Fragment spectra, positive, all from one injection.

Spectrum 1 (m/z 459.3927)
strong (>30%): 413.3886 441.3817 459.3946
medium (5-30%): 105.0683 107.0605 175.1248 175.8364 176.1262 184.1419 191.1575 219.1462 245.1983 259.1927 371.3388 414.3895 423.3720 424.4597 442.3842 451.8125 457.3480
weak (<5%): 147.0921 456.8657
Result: Losses from the precursor: H2O to 441.3817, 2 H2O to 423.3720, CH2O2 to 413.3886. tR 10.9 min.

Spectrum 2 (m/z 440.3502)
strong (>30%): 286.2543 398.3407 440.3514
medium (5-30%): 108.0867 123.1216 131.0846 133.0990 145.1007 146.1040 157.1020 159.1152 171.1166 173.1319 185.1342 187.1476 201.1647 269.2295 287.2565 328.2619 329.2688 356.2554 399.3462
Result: Losses from the precursor: C2H2O to 398.3407. By mass alone: 157.1020 C12H13+. tR 10.9 min.

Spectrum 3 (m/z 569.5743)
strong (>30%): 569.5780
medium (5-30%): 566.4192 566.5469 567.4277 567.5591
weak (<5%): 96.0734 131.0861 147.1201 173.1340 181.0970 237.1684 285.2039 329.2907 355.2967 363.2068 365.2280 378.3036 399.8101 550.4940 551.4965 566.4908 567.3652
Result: By mass alone: 131.0861 C10H11+. tR 11.0 min.

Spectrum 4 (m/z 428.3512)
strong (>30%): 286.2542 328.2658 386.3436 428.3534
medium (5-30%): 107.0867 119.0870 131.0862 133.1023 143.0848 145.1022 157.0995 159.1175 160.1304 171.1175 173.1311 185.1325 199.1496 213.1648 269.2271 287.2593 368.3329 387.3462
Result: Tentative composition C28H46NO2+. tR 11.0 min.
Annotated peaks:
  107.0867 C8H11+
  119.0870 C9H11+
  131.0862 C10H11+
  133.1023 C10H13+
  143.0848 C11H11+
  145.1022 C11H13+
  159.1175 C12H15+
  171.1175 C13H15+
  185.1325 C14H17+
  199.1496 C15H19+
  213.1648 C16H21+
  269.2271 C20H29+
  286.2542 C20H32N+
  328.2658 C22H34NO+
  368.3329 C26H42N+ (C2H4O2 lost)
  386.3436 C26H44NO+ (C2H2O lost)
  428.3534 C28H46NO2+ (precursor)

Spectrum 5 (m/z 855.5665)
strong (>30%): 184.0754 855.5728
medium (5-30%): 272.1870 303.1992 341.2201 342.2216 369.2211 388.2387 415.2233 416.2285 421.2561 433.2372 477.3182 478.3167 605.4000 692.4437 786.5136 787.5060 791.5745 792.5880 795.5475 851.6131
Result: Losses from the precursor: C2H4O2 to 795.5475, C5H8 to 787.5060. tR 11.0 min.

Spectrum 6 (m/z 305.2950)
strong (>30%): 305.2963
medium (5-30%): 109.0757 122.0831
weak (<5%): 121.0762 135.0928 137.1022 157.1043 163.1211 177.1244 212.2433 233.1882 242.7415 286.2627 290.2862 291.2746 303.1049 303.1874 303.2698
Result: Ion C20H37N2+, likely [M+H]+ of C20H36N2; structure open. tR 11.0 min.

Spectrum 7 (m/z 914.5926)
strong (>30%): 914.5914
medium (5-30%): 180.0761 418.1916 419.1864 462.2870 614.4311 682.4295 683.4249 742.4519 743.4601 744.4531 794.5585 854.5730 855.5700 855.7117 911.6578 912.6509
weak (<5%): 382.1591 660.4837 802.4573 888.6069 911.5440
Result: Losses from the precursor: C2H4O2 to 854.5730. tR 11.1 min.

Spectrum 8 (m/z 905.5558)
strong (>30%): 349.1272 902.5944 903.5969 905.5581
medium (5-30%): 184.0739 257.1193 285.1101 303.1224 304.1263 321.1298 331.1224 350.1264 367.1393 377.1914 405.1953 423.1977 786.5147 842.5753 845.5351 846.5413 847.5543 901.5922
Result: Losses from the precursor: C2H4O2 to 845.5351. tR 11.2 min.

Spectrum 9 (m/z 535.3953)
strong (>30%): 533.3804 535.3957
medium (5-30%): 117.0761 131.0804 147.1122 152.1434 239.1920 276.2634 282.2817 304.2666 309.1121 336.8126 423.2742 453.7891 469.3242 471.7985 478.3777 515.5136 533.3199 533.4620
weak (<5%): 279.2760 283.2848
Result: By mass alone: 152.1434 C10H18N+, 147.1122 C6H15N2O2+, 131.0804 C5H11N2O2+. tR 11.3 min.

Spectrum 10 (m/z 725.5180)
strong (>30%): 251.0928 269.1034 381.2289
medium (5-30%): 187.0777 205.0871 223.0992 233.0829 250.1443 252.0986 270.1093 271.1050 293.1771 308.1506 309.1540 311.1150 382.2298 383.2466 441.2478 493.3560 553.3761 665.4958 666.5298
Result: Tentative composition C41H74O8P+. This ion alone may not settle the call. tR 11.6 min.

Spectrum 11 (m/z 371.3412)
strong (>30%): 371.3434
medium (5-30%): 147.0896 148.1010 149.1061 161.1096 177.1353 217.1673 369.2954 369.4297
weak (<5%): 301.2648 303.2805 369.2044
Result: Tentative composition C25H43N2+. tR 11.7 min.

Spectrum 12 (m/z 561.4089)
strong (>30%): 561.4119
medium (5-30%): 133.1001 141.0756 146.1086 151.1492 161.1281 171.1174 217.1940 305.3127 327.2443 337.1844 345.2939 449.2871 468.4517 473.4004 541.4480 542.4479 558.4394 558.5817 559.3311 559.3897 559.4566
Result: By mass alone: 171.1174 C13H15+, 151.1492 C11H19+. tR 11.7 min.

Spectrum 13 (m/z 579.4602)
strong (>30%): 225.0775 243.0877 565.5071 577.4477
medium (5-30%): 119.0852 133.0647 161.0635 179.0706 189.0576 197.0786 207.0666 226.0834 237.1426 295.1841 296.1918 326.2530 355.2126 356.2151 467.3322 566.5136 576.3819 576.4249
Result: Tentative composition C35H63O6+. tR 11.8 min.

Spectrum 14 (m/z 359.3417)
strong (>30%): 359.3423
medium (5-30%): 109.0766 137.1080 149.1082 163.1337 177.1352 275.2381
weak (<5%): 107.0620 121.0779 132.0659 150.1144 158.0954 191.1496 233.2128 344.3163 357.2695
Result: By mass alone: 137.1080 C8H13N2+, 132.0659 C5H10NO3+, 109.0766 C6H9N2+. tR 11.8 min.

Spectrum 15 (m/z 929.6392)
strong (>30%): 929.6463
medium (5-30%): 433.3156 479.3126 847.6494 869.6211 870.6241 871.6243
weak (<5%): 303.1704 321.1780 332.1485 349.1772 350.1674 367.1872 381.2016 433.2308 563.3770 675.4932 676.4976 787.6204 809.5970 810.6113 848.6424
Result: Losses from the precursor: C2H4O2 to 869.6211. tR 12.0 min.

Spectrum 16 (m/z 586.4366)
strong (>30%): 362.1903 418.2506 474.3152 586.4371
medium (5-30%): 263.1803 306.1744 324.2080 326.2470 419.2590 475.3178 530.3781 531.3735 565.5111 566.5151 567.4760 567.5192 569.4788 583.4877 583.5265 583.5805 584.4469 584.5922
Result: Losses from the precursor: C4H8 to 530.3781. tR 12.1 min.

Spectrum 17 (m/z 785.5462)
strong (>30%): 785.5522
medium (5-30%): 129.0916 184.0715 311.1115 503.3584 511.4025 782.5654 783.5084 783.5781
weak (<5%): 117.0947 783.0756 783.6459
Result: Tentative composition C42H78N2O9P+. tR 12.1 min.

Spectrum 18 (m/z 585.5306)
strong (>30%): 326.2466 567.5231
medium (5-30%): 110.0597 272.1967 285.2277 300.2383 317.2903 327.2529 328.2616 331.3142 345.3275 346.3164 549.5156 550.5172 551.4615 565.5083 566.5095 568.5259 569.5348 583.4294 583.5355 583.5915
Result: Tentative formulas, best first: C38H69N2O2+ (35% of fragment height). Top candidate: [M+H]+ of C38H68N2O2. If C38H69N2O2+: fragments: 567.5231 C38H67N2O+, 549.5156 C38H65N2+, 345.3275 C23H41N2+, 331.3142 C22H39N2+, 328.2616 C22H34NO+, 110.0597 C6H8NO+. Losses from the precursor: H2O to 567.5231. tR 12.2 min.

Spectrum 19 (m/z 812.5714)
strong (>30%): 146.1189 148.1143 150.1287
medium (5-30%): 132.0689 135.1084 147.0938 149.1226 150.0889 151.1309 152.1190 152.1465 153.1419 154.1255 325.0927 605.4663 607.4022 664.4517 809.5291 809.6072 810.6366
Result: By mass alone: 150.1287 C10H16N+, 146.1189 C7H16NO2+. tR 12.7 min.

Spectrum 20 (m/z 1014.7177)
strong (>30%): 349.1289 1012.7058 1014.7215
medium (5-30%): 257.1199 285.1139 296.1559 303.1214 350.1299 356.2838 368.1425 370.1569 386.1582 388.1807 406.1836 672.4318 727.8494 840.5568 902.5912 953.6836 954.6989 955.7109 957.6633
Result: Losses from the precursor: C2H4O2 to 954.6989. tR 13.1 min.

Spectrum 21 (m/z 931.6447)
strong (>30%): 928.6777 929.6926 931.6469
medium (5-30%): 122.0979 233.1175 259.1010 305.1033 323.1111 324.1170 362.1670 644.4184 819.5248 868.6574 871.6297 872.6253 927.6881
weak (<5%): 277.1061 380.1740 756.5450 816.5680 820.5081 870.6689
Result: Losses from the precursor: C2H4O2 to 871.6297. By mass alone: 122.0979 C8H12N+. tR 13.3 min.

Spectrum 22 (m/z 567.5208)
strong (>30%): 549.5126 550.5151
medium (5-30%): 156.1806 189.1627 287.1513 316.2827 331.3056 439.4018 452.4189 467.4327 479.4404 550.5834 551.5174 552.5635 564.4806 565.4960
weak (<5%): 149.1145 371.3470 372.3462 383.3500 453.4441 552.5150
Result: Tentative formulas, best first: C33H67N4O3+ (66% of fragment height). Losses from the precursor: H2O to 549.5126. tR 13.7 min.

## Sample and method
Organism: Tunicata
MS platform: Bruker Maxis qTOF
Preparation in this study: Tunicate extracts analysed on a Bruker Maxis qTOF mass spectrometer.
Method: Bruker Maxis qTOF
Setting: South Africa marine collection
Material: tunicate extract
Project: South African Tunicate Collection
Tags: Tunicates
Accession: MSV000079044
